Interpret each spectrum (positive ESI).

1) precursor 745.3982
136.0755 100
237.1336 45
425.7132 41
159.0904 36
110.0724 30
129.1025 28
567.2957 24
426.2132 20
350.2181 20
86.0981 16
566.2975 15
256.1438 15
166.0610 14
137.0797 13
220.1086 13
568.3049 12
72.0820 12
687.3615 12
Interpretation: Not annotated. RT = 4.3 min

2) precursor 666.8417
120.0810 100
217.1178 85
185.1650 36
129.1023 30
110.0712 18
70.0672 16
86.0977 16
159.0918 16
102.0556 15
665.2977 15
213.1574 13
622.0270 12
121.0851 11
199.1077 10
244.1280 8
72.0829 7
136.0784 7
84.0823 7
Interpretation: Small ions: 159.0918 C10H11N2+, 120.0810 C8H10N+, 102.0556 C4H8NO2+. RT = 4.1 min

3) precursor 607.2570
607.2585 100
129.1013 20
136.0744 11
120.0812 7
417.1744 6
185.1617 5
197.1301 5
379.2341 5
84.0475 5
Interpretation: Best ion formula, uncertain: C30H38F3N4O4S+. This scan alone may not settle the call. (p = 0.70). RT = 3.7 min.
Candidates for C30H37F3N4O4S [M+H]+, with the chance of each: C=CS(=O)(=O)NCC1CCN(C(=O)c2ccc(C(CC3CCCNC3)C(=O)NCc3ccc(C(F)(F)F)cc3)cc2)C1 0.14; something else 0.86
Fragment ions: 607.2585 = precursor; 197.1301 = C7H18FN2O3+; 136.0744 = C6H8N4+•; 129.1013 = C6H13N2O+

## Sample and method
Species: Mus musculus
Acquired on: impact
Preparation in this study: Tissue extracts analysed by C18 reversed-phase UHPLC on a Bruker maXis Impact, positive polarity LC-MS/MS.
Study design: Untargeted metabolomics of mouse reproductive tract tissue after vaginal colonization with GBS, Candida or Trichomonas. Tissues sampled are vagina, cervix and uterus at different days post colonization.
Material: vagina
Method: C18 RP-UHPLC positive maXis Impact
Keywords: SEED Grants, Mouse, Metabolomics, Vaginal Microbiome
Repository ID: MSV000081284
